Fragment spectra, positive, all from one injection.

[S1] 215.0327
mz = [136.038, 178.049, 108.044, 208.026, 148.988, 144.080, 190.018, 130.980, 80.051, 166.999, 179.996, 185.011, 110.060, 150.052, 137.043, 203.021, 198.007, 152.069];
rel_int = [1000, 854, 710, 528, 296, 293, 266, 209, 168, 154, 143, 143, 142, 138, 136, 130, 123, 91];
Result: Reads as calcium adduct ion (CaC6H11N2O4+). (p = 0.74). Observed at 1.6 min.

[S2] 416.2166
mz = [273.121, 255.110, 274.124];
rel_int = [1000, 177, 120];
label = ["C15H17N2O3+", "C15H15N2O2+", ""]
Result: Best ion formula, uncertain: C22H30N3O5+. (p = 0.62). Observed at 3.0 min.

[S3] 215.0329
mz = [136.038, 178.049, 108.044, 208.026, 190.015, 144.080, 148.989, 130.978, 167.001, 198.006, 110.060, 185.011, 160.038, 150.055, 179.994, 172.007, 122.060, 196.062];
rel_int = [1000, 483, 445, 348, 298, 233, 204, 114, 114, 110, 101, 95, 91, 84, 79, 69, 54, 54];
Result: Reads as calcium adduct ion (CaC6H11N2O4+). (p = 0.74). Observed at 1.5 min.

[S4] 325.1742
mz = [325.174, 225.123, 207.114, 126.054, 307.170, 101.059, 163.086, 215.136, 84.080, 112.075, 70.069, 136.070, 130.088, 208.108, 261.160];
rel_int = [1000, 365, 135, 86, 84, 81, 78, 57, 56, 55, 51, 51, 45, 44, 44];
label = ["C16H25N2O5+ (precursor)", "C11H17N2O3+", "", "C6H8NO2+", "", "C5H9O2+", "C9H11N2O+", "C10H19N2O3+", "C5H10N+", "C6H10NO+", "", "", "", "", "C15H21N2O2+ (loss of CH2O2 + H2O)"]
Result: Best ion formula, uncertain: C16H25N2O5+. This scan alone may not settle the call. (p = 0.78). Observed at 2.7 min.

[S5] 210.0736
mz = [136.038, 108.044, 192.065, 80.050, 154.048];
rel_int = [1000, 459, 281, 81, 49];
label = ["C7H6NO2+ (loss of C3H6O2)", "C6H6NO+", "C10H10NO3+ (loss of H2O)", "C5H6N+", "C7H8NO3+ from *Nc1ccc(O)c(C(=O)O)c1"]
Result: Likely 2-hydroxy-5-(propanoylamino)benzoic acid, CCC(=O)Nc1ccc(O)c(C(=O)O)c1 (C10H11NO4, [M+H]+). (p = 0.79). Observed at 2.7 min.
Ranked candidates for C10H11NO4 [M+H]+: 2-hydroxy-5-(propanoylamino)benzoic acid, CCC(=O)Nc1ccc(O)c(C(=O)O)c1: 79%; none of these: 21%

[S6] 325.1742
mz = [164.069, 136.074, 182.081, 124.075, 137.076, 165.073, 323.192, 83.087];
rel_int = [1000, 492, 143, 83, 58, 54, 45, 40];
label = ["C9H10NO2+", "C8H10NO+", "C9H12NO3+", "C7H10NO+", "", "", "", ""]
Result: Best ion formula, uncertain: C16H25N2O5+. The call may need more than this one scan. (p = 0.70). Observed at 3.1 min.

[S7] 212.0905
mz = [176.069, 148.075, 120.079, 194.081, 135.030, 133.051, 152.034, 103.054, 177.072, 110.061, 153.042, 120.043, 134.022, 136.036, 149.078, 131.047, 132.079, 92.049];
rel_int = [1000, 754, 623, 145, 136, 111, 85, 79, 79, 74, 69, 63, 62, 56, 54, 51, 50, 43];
label = ["C10H10NO2+ (loss of 2 H2O)", "C9H10NO+ (loss of CH2O2 + H2O)", "C8H10N+ (loss of C2H4O4)", "C10H12NO3+ (loss of H2O)", "", "", "C7H6NO3+ (loss of C3H8O)", "C8H7+", "", "C6H8NO+", "", "C7H6NO+ (loss of C3H8O3)", "C7H4NO2+ (loss of C3H10O2)", "", "", "C9H7O+ (loss of CH7NO3)", "C9H10N+ (loss of CH4O4)", "C6H6N+"]
Result: [M+H]+ of C10H13NO4; a weak lead is CC(O)CNc1c(O)cccc1C(=O)O or something close to it. (p = 0.59). Observed at 0.5 min.
Ranked candidates for C10H13NO4 [M+H]+: CC(O)CNc1cc(C(=O)O)ccc1O: 17%; CC(O)CNc1c(O)cccc1C(=O)O: 10%; CC(O)CNc1ccc(O)c(C(=O)O)c1 (in silico): 7%; none of these: 66%

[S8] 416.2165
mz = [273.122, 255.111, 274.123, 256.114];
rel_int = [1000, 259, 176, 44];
label = ["C15H17N2O3+", "C15H15N2O2+", "", ""]
Result: Best ion formula, uncertain: C22H30N3O5+. (p = 0.62). Observed at 3.2 min.

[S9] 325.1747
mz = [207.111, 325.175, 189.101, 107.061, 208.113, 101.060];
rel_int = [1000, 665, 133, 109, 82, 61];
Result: Ranked ion formulas (unconfirmed): C16H25N2O5+, score 0.65. If right, neutral C16H24N2O5, [M+H]+. Assuming C16H25N2O5+: peaks explained: 207.111 C11H15N2O2+, 189.101 C11H13N2O+, 107.061 C6H7N2+, 101.060 C5H9O2+. Observed at 2.1 min.

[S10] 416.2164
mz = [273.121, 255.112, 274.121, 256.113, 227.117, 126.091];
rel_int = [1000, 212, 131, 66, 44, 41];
label = ["C15H17N2O3+", "C15H15N2O2+", "C19H16NO+", "C19H14N+", "C14H15N2O+", "C7H12NO+"]
Result: Best ion formula, uncertain: C22H30N3O5+. (p = 0.62). Observed at 3.1 min.

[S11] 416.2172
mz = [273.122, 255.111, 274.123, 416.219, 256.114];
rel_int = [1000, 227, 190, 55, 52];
label = ["C15H17N2O3+", "C15H15N2O2+", "", "C22H30N3O5+ (precursor)", ""]
Result: Best ion formula, uncertain: C22H30N3O5+. (p = 0.62). Observed at 3.2 min.

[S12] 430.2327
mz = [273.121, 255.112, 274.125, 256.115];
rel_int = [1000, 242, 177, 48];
label = ["C15H17N2O3+", "C15H15N2O2+", "", ""]
Result: Likely formula C23H31N3O5 ([M+H]+, ion C23H32N3O5+). (p = 0.73). Observed at 3.4 min.

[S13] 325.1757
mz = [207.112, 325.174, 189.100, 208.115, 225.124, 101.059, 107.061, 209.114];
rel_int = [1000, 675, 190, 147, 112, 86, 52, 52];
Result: Ranked ion formulas (unconfirmed): C16H25N2O5+, score 0.20. Observed at 2.0 min.

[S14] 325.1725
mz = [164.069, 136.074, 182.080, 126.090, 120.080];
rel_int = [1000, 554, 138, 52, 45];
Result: Ranked ion formulas (unconfirmed): C16H25N2O5+, score 0.12. Observed at 3.5 min.

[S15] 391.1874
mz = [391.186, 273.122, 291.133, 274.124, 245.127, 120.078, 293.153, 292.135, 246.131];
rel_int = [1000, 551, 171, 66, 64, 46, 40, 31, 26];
label = ["C20H27N2O6+ (precursor)", "C15H17N2O3+", "C15H19N2O4+", "", "C14H17N2O2+", "", "", "", ""]
Result: Best ion formula, uncertain: C20H27N2O6+. This scan alone may not settle the call. (p = 0.71). Observed at 2.9 min.

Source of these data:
Organism: Homo sapiens
Mass spectrometer: impact
Material: feces
Treatment: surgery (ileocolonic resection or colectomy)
Clinical group: Crohn's disease
Dataset: SEED Grants - IBD Fecal
